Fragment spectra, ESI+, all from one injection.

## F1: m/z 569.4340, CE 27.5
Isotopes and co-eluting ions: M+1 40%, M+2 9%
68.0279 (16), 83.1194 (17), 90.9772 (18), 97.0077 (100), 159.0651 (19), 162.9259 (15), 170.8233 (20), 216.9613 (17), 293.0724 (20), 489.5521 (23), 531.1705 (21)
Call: The ion is C35H62KO3+. This ion alone may not settle the call. Much of the strong signal is not assigned to this ion. RT 23.2 min.

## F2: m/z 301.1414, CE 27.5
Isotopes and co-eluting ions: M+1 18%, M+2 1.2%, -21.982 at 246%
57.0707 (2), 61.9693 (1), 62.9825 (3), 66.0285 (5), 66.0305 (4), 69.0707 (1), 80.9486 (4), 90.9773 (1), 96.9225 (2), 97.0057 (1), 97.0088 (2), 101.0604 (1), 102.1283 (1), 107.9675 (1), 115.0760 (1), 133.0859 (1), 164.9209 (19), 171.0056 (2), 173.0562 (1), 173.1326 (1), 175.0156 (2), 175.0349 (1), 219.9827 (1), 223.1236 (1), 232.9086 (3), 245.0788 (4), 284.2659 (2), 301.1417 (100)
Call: Ion formula probably C16H22NaO4+. This scan alone may not settle the call. RT 23.2 min.

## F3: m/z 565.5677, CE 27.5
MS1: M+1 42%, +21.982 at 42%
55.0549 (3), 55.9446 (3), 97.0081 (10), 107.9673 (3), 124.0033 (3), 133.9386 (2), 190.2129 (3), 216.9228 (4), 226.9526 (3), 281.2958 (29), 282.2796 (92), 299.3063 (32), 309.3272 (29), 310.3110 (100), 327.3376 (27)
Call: Likely N-[2-(hexadecanoylamino)ethyl]octadecanamide, CCCCCCCCCCCCCCCCCC(=O)NCCNC(=O)CCCCCCCCCCCCCCC or a close isomer (C36H72N2O2, [M+H]+). Likely class: Fatty Acyls. RT 23.1 min.
Structure candidates for C36H72N2O2 [M+H]+, most likely first: N-[2-(hexadecanoylamino)ethyl]octadecanamide, CCCCCCCCCCCCCCCCCC(=O)NCCNC(=O)CCCCCCCCCCCCCCC (73%) | none of these (27%)

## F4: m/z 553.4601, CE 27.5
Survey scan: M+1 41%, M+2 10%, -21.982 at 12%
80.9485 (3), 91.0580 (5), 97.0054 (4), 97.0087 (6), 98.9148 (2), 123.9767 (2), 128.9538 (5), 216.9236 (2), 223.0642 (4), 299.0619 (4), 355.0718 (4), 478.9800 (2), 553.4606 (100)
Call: The ion is C35H62NaO3+. This ion alone may not settle the call. RT 23.1 min.

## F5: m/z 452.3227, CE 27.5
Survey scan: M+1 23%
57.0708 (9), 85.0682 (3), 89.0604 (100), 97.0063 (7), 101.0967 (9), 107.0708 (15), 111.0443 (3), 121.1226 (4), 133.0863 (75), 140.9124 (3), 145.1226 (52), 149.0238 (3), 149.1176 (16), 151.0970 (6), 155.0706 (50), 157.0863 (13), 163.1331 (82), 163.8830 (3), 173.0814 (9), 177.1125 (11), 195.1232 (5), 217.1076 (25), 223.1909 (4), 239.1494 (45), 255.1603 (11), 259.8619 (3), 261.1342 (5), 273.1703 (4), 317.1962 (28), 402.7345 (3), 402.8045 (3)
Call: [M+NH4]+ of C22H42O8, probably Bis[2-(2-butoxyethoxy)ethyl] hexandioate, CCCCOCCOCCOC(=O)CCCCC(=O)OCCOCCOCCCC. RT 23.1 min.
Structure candidates for C22H42O8 [M+NH4]+, most likely first: Bis[2-(2-butoxyethoxy)ethyl] hexandioate, CCCCOCCOCCOC(=O)CCCCC(=O)OCCOCCOCCCC (72%) | none of these (28%)

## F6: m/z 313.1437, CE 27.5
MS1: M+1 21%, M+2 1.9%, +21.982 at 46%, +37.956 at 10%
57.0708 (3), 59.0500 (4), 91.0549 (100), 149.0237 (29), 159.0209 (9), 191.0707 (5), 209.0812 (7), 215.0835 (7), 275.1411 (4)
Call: Likely Benzyl butyl phthalate, CCCCOC(=O)c1ccccc1C(=O)OCc1ccccc1 or a close isomer (C19H20O4, [M+H]+). Likely class: Benzene and substituted derivatives. RT 23.2 min.
Structure candidates for C19H20O4 [M+H]+, most likely first: Benzyl butyl phthalate, CCCCOC(=O)c1ccccc1C(=O)OCc1ccccc1 (83%) | none of these (17%)

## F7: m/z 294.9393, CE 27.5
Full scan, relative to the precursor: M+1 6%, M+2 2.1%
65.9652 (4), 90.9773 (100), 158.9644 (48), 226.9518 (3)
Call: Likely inorganic or metal-containing ion. RT 23.1 min.

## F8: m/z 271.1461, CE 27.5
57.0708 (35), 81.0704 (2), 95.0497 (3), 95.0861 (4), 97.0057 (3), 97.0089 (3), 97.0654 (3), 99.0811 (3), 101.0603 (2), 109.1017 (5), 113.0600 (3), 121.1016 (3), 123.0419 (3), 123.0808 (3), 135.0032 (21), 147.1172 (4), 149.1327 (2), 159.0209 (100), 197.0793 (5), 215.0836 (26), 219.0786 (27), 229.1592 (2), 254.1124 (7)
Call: Low-mass fragments fit 109.1017 C8H13+. The spectrum may be mixed. RT 23.2 min.

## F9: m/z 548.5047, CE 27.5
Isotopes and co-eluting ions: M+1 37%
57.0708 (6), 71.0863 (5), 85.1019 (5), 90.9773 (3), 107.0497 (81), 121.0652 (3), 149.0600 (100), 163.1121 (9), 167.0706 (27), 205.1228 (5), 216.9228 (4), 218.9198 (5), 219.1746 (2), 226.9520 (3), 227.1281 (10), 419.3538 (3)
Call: Likely Irganox 1076, CCCCCCCCCCCCCCCCCCOC(=O)CCc1cc(C(C)(C)C)c(O)c(C(C)(C)C)c1 or a close isomer (C35H62O3, [M+NH4]+). Likely class: Fatty Acyls. RT 23.1 min.
Structure candidates for C35H62O3 [M+NH4]+, most likely first: Irganox 1076, CCCCCCCCCCCCCCCCCCOC(=O)CCc1cc(C(C)(C)C)c(O)c(C(C)(C)C)c1 (83%) | none of these (17%)

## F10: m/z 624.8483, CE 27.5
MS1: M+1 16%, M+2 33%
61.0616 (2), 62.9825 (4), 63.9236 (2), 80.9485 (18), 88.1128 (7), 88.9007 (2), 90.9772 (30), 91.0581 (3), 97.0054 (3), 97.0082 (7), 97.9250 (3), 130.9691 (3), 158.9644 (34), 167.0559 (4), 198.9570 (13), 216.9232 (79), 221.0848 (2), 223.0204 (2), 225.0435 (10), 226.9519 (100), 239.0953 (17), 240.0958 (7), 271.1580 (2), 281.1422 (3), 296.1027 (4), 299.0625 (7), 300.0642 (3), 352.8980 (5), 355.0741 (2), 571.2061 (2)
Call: Likely inorganic or metal-containing ion. RT 23.1 min.

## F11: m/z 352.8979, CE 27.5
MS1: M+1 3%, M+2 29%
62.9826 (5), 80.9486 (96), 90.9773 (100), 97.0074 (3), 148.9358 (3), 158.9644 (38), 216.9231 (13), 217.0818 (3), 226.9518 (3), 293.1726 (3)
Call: Likely inorganic or metal-containing ion. RT 23.2 min.

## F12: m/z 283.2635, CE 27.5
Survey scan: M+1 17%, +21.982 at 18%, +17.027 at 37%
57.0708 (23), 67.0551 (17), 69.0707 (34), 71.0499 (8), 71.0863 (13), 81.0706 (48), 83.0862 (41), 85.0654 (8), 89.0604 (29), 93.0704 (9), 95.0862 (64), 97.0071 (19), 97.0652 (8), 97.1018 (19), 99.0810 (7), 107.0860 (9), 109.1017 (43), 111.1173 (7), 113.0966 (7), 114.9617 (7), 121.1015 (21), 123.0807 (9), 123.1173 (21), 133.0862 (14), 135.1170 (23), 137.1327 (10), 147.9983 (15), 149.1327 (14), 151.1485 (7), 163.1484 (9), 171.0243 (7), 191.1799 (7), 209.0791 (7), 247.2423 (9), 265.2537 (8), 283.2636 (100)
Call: C18H35O2+; most likely C18H34O2 as [M+H]+. No structure assigned. RT 23.1 min.

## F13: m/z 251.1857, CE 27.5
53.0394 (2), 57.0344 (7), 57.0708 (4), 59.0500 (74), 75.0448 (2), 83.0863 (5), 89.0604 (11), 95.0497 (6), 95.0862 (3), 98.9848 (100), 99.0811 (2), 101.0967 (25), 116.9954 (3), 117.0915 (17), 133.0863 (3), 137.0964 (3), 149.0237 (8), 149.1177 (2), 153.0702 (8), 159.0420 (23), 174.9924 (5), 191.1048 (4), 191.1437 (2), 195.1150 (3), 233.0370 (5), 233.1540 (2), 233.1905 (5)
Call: C12H27O5+; most likely C12H26O5 as [M+H]+. No structure assigned. The spectrum may be mixed. RT 23.1 min.
Structure candidates for C12H26O5 [M+H]+, most likely first: Tetrapropylene glycol, CC(O)COC(C)COC(C)COC(C)CO (31%) | 1-[2-[2-(2-hydroxypropoxy)propoxy]propoxy]propan-2-ol, CC(O)COCC(C)OCC(C)OCC(C)O (6%) | 3-[3-[3-(3-hydroxypropoxy)propoxy]propoxy]propan-1-ol, OCCCOCCCOCCCOCCCO (5%) | CC(O)COC(C)COCC(C)OCC(C)O (3%) | none of these (55%)

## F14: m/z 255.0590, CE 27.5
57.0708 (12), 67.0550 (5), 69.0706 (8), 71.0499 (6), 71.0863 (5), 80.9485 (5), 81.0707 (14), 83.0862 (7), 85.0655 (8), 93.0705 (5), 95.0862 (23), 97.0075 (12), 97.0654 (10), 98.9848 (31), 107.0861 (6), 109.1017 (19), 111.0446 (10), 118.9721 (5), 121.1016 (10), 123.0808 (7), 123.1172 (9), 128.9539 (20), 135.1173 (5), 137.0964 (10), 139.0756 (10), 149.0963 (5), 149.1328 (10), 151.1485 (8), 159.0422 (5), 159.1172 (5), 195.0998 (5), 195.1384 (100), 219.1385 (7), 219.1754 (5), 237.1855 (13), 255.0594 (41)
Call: Unassigned. The spectrum may be mixed. RT 23.2 min.

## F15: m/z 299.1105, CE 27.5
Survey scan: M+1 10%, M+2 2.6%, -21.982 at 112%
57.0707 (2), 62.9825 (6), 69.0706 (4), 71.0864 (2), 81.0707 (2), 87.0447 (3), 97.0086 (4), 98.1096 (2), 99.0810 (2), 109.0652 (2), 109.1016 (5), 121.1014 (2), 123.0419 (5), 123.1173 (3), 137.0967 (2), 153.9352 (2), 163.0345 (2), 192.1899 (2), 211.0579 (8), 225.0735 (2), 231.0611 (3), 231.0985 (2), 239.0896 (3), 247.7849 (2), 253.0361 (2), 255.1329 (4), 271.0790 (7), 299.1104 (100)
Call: [M+Na]+ of C12H20O7, probably Triethyl citrate, CCOC(=O)CC(O)(CC(=O)OCC)C(=O)OCC. Likely class: Carboxylic acids and derivatives. RT 23.1 min.
Structure candidates for C12H20O7 [M+Na]+, most likely first: Triethyl citrate, CCOC(=O)CC(O)(CC(=O)OCC)C(=O)OCC (82%) | none of these (18%)

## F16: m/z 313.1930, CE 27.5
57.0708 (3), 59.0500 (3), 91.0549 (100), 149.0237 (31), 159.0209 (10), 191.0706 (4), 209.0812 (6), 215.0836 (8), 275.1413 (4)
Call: Ranked ion formulas (unconfirmed): C17H30O3P+ 0.32. Low-mass fragments fit 91.0549 C7H7+. Often a marker: 91.0549 (benzyl or tropylium); isomers are possible. The spectrum may be mixed. RT 23.1 min.

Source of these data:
Species: Homo sapiens
Mass spectrometer: Thermo Q Exactive Orbitrap
Extract: ACN phase
Time: day 12
Strain: TERT-hWA
Material: Adipocyte spheroids
Method: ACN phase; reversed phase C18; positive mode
Treatment: adipogenic differentiation cocktail
Project: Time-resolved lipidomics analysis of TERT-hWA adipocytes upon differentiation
